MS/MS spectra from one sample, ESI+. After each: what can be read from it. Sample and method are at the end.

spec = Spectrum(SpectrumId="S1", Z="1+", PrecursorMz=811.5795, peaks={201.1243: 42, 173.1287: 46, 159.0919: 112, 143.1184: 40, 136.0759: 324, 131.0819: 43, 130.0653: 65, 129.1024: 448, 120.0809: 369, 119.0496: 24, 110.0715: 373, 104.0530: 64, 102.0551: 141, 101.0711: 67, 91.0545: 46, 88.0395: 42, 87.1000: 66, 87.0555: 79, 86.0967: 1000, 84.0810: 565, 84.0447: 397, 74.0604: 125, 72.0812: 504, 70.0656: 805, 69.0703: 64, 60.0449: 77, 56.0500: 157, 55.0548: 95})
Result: Small ions: 159.0919 C10H11N2+, 136.0759 C8H10NO+, 130.0653 C9H8N+, 129.1024 C6H13N2O+, 120.0809 C8H10N+, 110.0715 C5H8N3+, 102.0551 C4H8NO2+, 101.0711 C4H9N2O+, 87.0555 C3H7N2O+, 86.0967 C5H12N+, 84.0810 C5H10N+, 84.0447 C4H6NO+, 74.0604 C3H8NO+, 72.0812 C4H10N+, 70.0656 C4H8N+, 69.0703 C5H9+, 60.0449 C2H6NO+, 56.0500 C3H6N+, 55.0548 C4H7+. Eluted at 267 s.

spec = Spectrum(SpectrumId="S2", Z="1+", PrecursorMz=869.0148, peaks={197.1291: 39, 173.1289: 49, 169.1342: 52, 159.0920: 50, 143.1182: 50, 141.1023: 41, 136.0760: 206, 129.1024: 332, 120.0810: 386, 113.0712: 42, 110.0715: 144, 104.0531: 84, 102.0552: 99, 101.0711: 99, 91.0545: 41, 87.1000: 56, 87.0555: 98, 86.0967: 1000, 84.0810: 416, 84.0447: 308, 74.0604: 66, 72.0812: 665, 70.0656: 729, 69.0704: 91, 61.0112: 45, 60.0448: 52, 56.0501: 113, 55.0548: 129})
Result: Small ions: 169.1342 C9H17N2O+, 143.1182 C7H15N2O+, 136.0760 C8H10NO+, 129.1024 C6H13N2O+, 120.0810 C8H10N+, 110.0715 C5H8N3+, 102.0552 C4H8NO2+, 101.0711 C4H9N2O+, 87.0555 C3H7N2O+, 86.0967 C5H12N+, 84.0810 C5H10N+, 84.0447 C4H6NO+, 74.0604 C3H8NO+, 72.0812 C4H10N+, 70.0656 C4H8N+, 69.0704 C5H9+, 60.0448 C2H6NO+, 56.0501 C3H6N+, 55.0548 C4H7+. Eluted at 277 s.

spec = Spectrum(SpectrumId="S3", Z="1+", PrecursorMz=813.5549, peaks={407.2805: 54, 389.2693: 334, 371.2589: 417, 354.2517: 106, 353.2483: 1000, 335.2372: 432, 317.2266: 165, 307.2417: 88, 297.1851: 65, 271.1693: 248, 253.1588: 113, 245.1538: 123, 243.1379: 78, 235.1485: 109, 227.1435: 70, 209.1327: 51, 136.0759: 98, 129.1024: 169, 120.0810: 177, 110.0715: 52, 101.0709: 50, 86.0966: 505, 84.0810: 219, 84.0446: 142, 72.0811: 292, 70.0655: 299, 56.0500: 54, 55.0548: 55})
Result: Small ions: 136.0759 C8H10NO+, 129.1024 C6H13N2O+, 120.0810 C8H10N+, 110.0715 C5H8N3+, 86.0966 C5H12N+, 84.0810 C5H10N+, 84.0446 C4H6NO+, 72.0811 C4H10N+, 70.0655 C4H8N+, 56.0500 C3H6N+, 55.0548 C4H7+. Eluted at 278 s.

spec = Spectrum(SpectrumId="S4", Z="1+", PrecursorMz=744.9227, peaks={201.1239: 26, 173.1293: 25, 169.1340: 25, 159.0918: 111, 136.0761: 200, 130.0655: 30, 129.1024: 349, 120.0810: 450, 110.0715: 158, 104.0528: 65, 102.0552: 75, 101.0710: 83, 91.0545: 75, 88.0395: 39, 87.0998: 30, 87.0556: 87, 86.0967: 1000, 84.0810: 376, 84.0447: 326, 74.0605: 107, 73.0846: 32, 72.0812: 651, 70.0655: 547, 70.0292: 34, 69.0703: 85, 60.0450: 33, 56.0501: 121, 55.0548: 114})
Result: Small ions: 159.0918 C10H11N2+, 136.0761 C8H10NO+, 129.1024 C6H13N2O+, 120.0810 C8H10N+, 110.0715 C5H8N3+, 102.0552 C4H8NO2+, 101.0710 C4H9N2O+, 91.0545 C7H7+, 87.0556 C3H7N2O+, 86.0967 C5H12N+, 84.0810 C5H10N+, 84.0447 C4H6NO+, 74.0605 C3H8NO+, 72.0812 C4H10N+, 70.0655 C4H8N+, 69.0703 C5H9+, 56.0501 C3H6N+, 55.0548 C4H7+. Eluted at 282 s.

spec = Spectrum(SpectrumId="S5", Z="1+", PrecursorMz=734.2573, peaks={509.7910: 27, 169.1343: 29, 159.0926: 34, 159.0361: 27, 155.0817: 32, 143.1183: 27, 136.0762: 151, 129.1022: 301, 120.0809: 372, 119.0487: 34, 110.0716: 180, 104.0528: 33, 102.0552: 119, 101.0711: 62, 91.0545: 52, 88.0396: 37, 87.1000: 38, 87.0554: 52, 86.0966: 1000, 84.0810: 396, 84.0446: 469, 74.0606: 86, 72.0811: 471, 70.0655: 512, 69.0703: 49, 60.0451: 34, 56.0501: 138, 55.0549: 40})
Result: Candidate ion formulas, none certain: C25H44N5O20+ 0.10. Small ions: 136.0762 C8H10NO+, 120.0809 C8H10N+, 110.0716 C5H8N3+, 102.0552 C4H8NO2+, 101.0711 C4H9N2O+, 91.0545 C7H7+, 87.0554 C3H7N2O+, 86.0966 C5H12N+, 84.0810 C5H10N+, 84.0446 C4H6NO+, 74.0606 C3H8NO+, 72.0811 C4H10N+, 70.0655 C4H8N+, 56.0501 C3H6N+. Eluted at 287 s.

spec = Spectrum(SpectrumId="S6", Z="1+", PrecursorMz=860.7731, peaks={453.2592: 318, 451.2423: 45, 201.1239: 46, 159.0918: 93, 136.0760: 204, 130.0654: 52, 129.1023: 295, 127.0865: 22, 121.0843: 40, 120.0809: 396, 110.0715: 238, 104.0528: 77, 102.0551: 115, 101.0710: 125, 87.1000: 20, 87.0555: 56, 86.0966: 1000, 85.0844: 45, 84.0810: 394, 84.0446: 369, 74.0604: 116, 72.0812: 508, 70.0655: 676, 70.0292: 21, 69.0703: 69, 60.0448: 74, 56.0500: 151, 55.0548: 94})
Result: Small ions: 159.0918 C10H11N2+, 136.0760 C8H10NO+, 130.0654 C9H8N+, 129.1023 C6H13N2O+, 120.0809 C8H10N+, 110.0715 C5H8N3+, 102.0551 C4H8NO2+, 101.0710 C4H9N2O+, 87.0555 C3H7N2O+, 86.0966 C5H12N+, 84.0810 C5H10N+, 84.0446 C4H6NO+, 74.0604 C3H8NO+, 72.0812 C4H10N+, 70.0655 C4H8N+, 69.0703 C5H9+, 60.0448 C2H6NO+, 56.0500 C3H6N+, 55.0548 C4H7+. Eluted at 295 s.

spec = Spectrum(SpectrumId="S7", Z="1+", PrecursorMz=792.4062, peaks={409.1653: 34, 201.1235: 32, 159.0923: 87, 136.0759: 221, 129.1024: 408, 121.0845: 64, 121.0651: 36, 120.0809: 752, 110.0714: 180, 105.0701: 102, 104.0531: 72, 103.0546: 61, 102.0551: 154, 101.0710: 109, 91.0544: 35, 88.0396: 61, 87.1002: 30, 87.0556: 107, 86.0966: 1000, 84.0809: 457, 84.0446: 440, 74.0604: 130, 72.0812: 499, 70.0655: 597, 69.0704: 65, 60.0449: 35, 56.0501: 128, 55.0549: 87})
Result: Small ions: 159.0923 C10H11N2+, 136.0759 C8H10NO+, 129.1024 C6H13N2O+, 120.0809 C8H10N+, 110.0714 C5H8N3+, 105.0701 C8H9+, 103.0546 C8H7+, 102.0551 C4H8NO2+, 101.0710 C4H9N2O+, 88.0396 C3H6NO2+, 87.0556 C3H7N2O+, 86.0966 C5H12N+, 84.0809 C5H10N+, 84.0446 C4H6NO+, 74.0604 C3H8NO+, 72.0812 C4H10N+, 70.0655 C4H8N+, 69.0704 C5H9+, 56.0501 C3H6N+, 55.0549 C4H7+. Eluted at 305 s.

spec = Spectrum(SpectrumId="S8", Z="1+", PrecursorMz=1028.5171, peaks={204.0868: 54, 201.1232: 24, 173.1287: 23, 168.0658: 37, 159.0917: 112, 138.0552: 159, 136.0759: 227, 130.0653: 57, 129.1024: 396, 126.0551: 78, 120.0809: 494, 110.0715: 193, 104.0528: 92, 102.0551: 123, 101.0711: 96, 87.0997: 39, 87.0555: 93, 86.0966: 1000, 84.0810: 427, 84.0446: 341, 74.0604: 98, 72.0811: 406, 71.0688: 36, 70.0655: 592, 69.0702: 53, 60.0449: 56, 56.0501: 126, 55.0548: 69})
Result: Small ions: 159.0917 C10H11N2+, 138.0552 C7H8NO2+, 136.0759 C8H10NO+, 130.0653 C9H8N+, 129.1024 C6H13N2O+, 126.0551 C6H8NO2+, 120.0809 C8H10N+, 110.0715 C5H8N3+, 102.0551 C4H8NO2+, 101.0711 C4H9N2O+, 87.0555 C3H7N2O+, 86.0966 C5H12N+, 84.0810 C5H10N+, 84.0446 C4H6NO+, 74.0604 C3H8NO+, 72.0811 C4H10N+, 70.0655 C4H8N+, 69.0702 C5H9+, 60.0449 C2H6NO+, 56.0501 C3H6N+, 55.0548 C4H7+. Eluted at 306 s.

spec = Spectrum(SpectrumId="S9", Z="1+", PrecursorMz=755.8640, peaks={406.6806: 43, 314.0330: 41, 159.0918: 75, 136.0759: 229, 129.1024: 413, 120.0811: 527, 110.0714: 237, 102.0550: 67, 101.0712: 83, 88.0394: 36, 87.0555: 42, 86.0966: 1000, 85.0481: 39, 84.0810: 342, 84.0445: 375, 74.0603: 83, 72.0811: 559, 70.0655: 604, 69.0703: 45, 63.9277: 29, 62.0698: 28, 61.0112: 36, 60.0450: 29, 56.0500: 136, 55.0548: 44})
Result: Small ions: 159.0918 C10H11N2+, 136.0759 C8H10NO+, 129.1024 C6H13N2O+, 120.0811 C8H10N+, 110.0714 C5H8N3+, 102.0550 C4H8NO2+, 101.0712 C4H9N2O+, 86.0966 C5H12N+, 84.0810 C5H10N+, 84.0445 C4H6NO+, 74.0603 C3H8NO+, 72.0811 C4H10N+, 70.0655 C4H8N+, 56.0500 C3H6N+. Eluted at 307 s.

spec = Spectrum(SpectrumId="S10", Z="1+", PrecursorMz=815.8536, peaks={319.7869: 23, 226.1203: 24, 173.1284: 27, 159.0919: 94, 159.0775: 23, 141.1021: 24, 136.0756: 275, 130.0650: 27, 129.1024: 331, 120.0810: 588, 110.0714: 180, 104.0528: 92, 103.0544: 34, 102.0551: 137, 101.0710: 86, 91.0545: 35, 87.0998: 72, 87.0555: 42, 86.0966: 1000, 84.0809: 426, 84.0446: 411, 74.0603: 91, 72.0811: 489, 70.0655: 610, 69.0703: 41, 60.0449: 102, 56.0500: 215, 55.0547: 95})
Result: Small ions: 159.0919 C10H11N2+, 129.1024 C6H13N2O+, 120.0810 C8H10N+, 110.0714 C5H8N3+, 102.0551 C4H8NO2+, 101.0710 C4H9N2O+, 86.0966 C5H12N+, 84.0809 C5H10N+, 84.0446 C4H6NO+, 74.0603 C3H8NO+, 72.0811 C4H10N+, 70.0655 C4H8N+, 60.0449 C2H6NO+, 56.0500 C3H6N+, 55.0547 C4H7+. Eluted at 307 s.

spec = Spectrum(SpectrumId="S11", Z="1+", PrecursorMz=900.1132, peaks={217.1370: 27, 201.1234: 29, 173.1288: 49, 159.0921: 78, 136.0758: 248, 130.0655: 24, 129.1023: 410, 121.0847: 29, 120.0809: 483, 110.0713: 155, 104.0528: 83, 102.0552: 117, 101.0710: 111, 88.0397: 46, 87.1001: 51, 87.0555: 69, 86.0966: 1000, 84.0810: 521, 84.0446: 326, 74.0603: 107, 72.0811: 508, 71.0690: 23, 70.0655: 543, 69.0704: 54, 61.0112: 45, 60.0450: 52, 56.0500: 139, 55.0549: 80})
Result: Small ions: 159.0921 C10H11N2+, 136.0758 C8H10NO+, 129.1023 C6H13N2O+, 120.0809 C8H10N+, 110.0713 C5H8N3+, 102.0552 C4H8NO2+, 101.0710 C4H9N2O+, 87.0555 C3H7N2O+, 86.0966 C5H12N+, 84.0810 C5H10N+, 84.0446 C4H6NO+, 74.0603 C3H8NO+, 72.0811 C4H10N+, 70.0655 C4H8N+, 69.0704 C5H9+, 60.0450 C2H6NO+, 56.0500 C3H6N+, 55.0549 C4H7+. Eluted at 311 s.

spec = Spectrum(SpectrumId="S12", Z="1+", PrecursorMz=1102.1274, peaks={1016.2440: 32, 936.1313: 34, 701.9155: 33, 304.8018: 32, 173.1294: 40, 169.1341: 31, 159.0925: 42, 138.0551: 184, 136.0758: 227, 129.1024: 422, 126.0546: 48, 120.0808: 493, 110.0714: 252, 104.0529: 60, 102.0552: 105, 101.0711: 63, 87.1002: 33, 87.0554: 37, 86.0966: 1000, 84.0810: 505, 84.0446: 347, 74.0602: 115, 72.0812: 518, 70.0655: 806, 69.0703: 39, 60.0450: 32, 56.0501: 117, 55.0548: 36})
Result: Small ions: 138.0551 C7H8NO2+, 136.0758 C8H10NO+, 129.1024 C6H13N2O+, 120.0808 C8H10N+, 110.0714 C5H8N3+, 102.0552 C4H8NO2+, 101.0711 C4H9N2O+, 86.0966 C5H12N+, 84.0810 C5H10N+, 84.0446 C4H6NO+, 74.0602 C3H8NO+, 72.0812 C4H10N+, 70.0655 C4H8N+, 56.0501 C3H6N+. Eluted at 312 s.

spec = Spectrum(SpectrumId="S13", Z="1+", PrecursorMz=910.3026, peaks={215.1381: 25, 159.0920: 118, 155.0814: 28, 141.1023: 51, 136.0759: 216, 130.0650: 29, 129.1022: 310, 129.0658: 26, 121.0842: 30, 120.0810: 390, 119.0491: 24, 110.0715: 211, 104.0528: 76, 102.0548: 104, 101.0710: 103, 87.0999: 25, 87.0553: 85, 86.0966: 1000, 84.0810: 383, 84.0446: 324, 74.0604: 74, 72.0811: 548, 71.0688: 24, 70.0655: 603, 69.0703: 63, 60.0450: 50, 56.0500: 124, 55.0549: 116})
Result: Small ions: 159.0920 C10H11N2+, 141.1023 C7H13N2O+, 136.0759 C8H10NO+, 129.1022 C6H13N2O+, 120.0810 C8H10N+, 110.0715 C5H8N3+, 102.0548 C4H8NO2+, 101.0710 C4H9N2O+, 87.0553 C3H7N2O+, 86.0966 C5H12N+, 84.0810 C5H10N+, 84.0446 C4H6NO+, 74.0604 C3H8NO+, 72.0811 C4H10N+, 70.0655 C4H8N+, 69.0703 C5H9+, 56.0500 C3H6N+, 55.0549 C4H7+. Eluted at 318 s.

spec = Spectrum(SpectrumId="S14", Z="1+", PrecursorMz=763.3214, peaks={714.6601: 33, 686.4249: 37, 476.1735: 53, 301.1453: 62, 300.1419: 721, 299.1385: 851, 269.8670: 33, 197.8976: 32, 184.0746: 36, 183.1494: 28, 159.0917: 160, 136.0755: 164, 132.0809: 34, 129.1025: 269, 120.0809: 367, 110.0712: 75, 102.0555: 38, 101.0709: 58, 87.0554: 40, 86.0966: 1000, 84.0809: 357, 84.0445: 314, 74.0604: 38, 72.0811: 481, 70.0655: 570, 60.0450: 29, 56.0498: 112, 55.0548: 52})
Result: Small ions: 159.0917 C10H11N2+, 129.1025 C6H13N2O+, 120.0809 C8H10N+, 110.0712 C5H8N3+, 101.0709 C4H9N2O+, 86.0966 C5H12N+, 84.0809 C5H10N+, 84.0445 C4H6NO+, 72.0811 C4H10N+, 70.0655 C4H8N+, 56.0498 C3H6N+, 55.0548 C4H7+. Eluted at 321 s.

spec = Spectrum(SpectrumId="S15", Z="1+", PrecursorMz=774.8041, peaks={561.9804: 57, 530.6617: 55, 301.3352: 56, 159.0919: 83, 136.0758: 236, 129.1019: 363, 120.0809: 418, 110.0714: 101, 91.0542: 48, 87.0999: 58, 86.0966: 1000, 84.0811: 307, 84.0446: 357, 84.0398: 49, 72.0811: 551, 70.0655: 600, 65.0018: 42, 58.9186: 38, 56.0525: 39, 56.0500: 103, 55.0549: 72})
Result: Small ions: 159.0919 C10H11N2+, 136.0758 C8H10NO+, 120.0809 C8H10N+, 110.0714 C5H8N3+, 86.0966 C5H12N+, 84.0811 C5H10N+, 84.0446 C4H6NO+, 72.0811 C4H10N+, 70.0655 C4H8N+, 56.0500 C3H6N+, 55.0549 C4H7+. Eluted at 327 s.

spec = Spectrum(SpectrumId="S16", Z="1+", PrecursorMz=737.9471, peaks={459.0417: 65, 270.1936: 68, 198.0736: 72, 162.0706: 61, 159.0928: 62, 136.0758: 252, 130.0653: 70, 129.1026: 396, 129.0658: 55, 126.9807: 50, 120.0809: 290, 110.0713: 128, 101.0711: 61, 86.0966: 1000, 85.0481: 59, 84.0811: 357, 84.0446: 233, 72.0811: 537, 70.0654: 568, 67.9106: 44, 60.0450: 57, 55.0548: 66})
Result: Small ions: 136.0758 C8H10NO+, 130.0653 C9H8N+, 129.1026 C6H13N2O+, 129.0658 C5H9N2O2+, 120.0809 C8H10N+, 110.0713 C5H8N3+, 101.0711 C4H9N2O+, 86.0966 C5H12N+, 84.0811 C5H10N+, 84.0446 C4H6NO+, 72.0811 C4H10N+, 70.0654 C4H8N+, 60.0450 C2H6NO+, 55.0548 C4H7+. Eluted at 327 s.

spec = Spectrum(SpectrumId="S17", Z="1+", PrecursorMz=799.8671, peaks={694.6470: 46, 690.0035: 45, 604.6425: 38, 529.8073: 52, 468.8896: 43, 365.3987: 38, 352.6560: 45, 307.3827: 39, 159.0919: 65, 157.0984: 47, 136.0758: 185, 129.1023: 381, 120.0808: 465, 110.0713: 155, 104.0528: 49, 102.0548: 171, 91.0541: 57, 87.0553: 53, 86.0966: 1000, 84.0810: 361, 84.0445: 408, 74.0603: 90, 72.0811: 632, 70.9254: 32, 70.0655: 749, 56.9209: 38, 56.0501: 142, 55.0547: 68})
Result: Small ions: 159.0919 C10H11N2+, 136.0758 C8H10NO+, 129.1023 C6H13N2O+, 120.0808 C8H10N+, 110.0713 C5H8N3+, 102.0548 C4H8NO2+, 91.0541 C7H7+, 87.0553 C3H7N2O+, 86.0966 C5H12N+, 84.0810 C5H10N+, 84.0445 C4H6NO+, 74.0603 C3H8NO+, 72.0811 C4H10N+, 70.0655 C4H8N+, 56.0501 C3H6N+, 55.0547 C4H7+. Eluted at 330 s.

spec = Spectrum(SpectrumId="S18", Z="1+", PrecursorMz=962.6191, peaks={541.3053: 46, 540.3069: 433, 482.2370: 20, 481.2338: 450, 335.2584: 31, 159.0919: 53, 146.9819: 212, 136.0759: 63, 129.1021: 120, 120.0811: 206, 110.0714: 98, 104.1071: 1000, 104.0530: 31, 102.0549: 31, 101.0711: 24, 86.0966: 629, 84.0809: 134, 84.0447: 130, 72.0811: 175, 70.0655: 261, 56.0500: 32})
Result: Small ions: 159.0919 C10H11N2+, 136.0759 C8H10NO+, 120.0811 C8H10N+, 110.0714 C5H8N3+, 104.1071 C5H14NO+, 86.0966 C5H12N+, 84.0809 C5H10N+, 84.0447 C4H6NO+, 72.0811 C4H10N+, 70.0655 C4H8N+. Eluted at 344 s.

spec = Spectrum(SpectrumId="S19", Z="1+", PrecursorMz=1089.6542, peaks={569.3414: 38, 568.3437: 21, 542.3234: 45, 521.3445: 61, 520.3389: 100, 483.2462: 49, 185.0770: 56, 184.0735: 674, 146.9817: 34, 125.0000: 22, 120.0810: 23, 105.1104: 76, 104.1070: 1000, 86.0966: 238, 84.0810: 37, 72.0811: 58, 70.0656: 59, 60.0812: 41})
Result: Small ions: 104.1070 C5H14NO+, 86.0966 C5H12N+, 72.0811 C4H10N+, 70.0656 C4H8N+. Eluted at 363 s.
